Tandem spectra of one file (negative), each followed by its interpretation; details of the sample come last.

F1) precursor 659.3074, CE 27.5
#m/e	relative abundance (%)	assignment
59.014	100	C2H3O2-
61.988	4
72.993	3
73.029	10	C3H5O2-
85.030	40	C4H5O2-
99.045	7	C5H7O2-
121.030	7	C7H5O2-
147.045	5	C9H7O2-
525.249	41
526.256	4
567.297	2
627.262	2
Interpretation: Tentative composition C35H47O12-.

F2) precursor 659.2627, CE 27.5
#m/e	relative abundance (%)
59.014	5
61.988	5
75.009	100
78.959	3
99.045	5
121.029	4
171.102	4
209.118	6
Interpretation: By mass alone: 75.009 C2H3O3-, 59.014 C2H3O2-. Formula: undetermined. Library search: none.

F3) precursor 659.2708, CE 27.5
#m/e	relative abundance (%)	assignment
59.014	100	C2H3O2-
61.988	10
85.030	12	C4H5O2-
87.045	52	C4H7O2-
99.045	8	C5H7O2-
147.045	22	C9H7O2-
245.118	5	C15H17O3-
545.241	7	C29H37O10-
555.259	12
557.235	5
599.251	7	C32H39O11-
615.282	10	C33H43O11-
627.262	8
659.273	74	precursor
Interpretation: Tentative composition C34H43O13-.
Structure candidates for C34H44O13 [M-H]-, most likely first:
12-O-deacetyltrichilin H, CC(=O)OC1C(OC(C)=O)C2(C)C(OC(=O)C(C)C)OCC3(C1O)C2CC(O)C1(C)C3C(=O)C(O)C2(C)C(c3ccoc3)CC3OC321: 10%
CC(=O)OC1C(O)C2(C)C(OC(=O)C(C)C)OCC3(C1O)C2CC(O)C1(C)C3C(=O)C(OC(C)=O)C2(C)C(c3ccoc3)CC3OC321: 4%
CC(=O)OC1C(OC(C)=O)C2(C)C(OC(=O)C(C)C)OCC3(C1O)C2CC(O)C1(C)C2C(=O)CC(c4ccoc4)C2(C)C(O)C(=O)C13: 3%
something else: 83%

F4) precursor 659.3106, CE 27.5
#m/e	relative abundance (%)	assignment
79.957	4
96.960	75	HO4S-
289.111	100	C13H21O5S-
290.115	5
Interpretation: Tentative composition C32H51O12S-.

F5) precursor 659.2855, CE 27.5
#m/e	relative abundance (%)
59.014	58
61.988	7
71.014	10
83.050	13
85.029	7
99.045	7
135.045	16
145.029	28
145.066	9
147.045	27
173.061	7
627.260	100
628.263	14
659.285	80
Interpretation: Precursor loses CH4O to 627.260. Tentative formulas, best first: C38H43O10- (86% of fragment height). The first would be C38H44O10 as [M-H]-. Under C38H43O10-: fragment formulas: 627.260 C37H39O9-, 173.061 C11H9O2-, 147.045 C9H7O2-, 145.066 C10H9O-, 145.029 C9H5O2-, 135.045 C8H7O2-, 99.045 C5H7O2-, 85.029 C4H5O2-, 83.050 C5H7O-, 71.014 C3H3O2-, 59.014 C2H3O2-. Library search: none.

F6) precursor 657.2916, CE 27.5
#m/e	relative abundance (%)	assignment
59.014	100	C2H3O2-
61.988	3
83.050	3
99.045	43	C5H7O2-
101.061	2
209.118	10	C12H17O3-
211.134	13	C12H19O3-
227.129	2
393.207	3
527.264	8
553.280	5
571.285	5
613.296	2
657.291	39	precursor
Interpretation: C35H45O12-; most likely C35H46O12 as [M-H]-. No structure assigned.

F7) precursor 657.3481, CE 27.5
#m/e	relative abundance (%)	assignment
59.014	20	C2H3O2-
61.988	5
71.014	3
83.050	5	C5H7O-
99.045	19	C5H7O2-
183.139	6	C11H19O2-
209.118	100	C12H17O3-
210.121	5
211.134	91	C12H19O3-
212.137	5
227.129	16	C12H19O4-
253.093	10
447.223	4
553.242	7
Interpretation: C33H53O13-; most likely C33H54O13 as [M-H]-. No structure assigned.

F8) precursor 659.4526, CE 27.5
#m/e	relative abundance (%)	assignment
237.186	6	C15H25O2-
247.207	56	C17H27O-
273.187	8	C18H25O2-
275.201	7
291.197	94	C18H27O3-
292.201	5
293.212	100	C18H29O3-
294.216	7
309.207	77	C18H29O4-
310.210	5
365.233	14
383.244	43
384.249	5
659.452	63	precursor
Interpretation: C39H63O8-; most likely C39H64O8 as [M-H]-. No structure assigned.

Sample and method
Study organism: Melia azedarach
Instrument: Q Exactive
Project: Reference metabolome of Melia azedarach, several tissues, redundant spectra removed
